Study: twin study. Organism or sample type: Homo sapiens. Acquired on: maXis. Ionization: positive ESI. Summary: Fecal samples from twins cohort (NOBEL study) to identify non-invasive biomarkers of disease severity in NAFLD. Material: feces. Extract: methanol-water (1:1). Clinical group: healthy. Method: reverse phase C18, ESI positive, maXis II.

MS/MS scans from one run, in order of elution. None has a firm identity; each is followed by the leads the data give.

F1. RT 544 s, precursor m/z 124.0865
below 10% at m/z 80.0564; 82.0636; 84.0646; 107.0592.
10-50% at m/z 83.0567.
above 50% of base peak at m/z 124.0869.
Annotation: Composition C6H10N3+; not identified further.

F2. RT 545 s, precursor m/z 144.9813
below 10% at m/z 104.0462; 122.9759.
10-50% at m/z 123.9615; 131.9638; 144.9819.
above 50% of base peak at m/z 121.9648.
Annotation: Reads as inorganic or metal-containing ion.

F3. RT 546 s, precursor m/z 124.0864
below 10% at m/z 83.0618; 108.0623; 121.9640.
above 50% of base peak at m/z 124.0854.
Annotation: Composition C6H10N3+; not identified further. A better scan would help confirm this.

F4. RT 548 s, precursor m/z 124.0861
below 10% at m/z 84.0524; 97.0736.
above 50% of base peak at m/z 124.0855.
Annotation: Best ion formula, uncertain: C6H10N3+. A better scan would help confirm this.

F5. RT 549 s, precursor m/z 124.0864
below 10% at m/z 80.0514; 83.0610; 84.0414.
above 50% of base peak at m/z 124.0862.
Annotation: Composition C6H10N3+; not identified further.

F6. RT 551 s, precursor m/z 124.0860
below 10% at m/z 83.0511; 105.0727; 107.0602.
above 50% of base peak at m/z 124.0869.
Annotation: Composition C6H10N3+; not identified further. A better scan would help confirm this.

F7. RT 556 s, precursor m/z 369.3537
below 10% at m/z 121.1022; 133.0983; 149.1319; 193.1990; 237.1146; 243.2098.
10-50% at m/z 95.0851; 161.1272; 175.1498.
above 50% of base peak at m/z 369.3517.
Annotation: Best ion formula, uncertain: C27H45+. A better scan would help confirm this.

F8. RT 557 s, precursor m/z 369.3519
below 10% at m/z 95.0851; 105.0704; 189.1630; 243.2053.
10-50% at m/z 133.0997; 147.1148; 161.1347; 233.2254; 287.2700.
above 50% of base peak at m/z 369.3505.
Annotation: Best ion formula, uncertain: C27H45+.
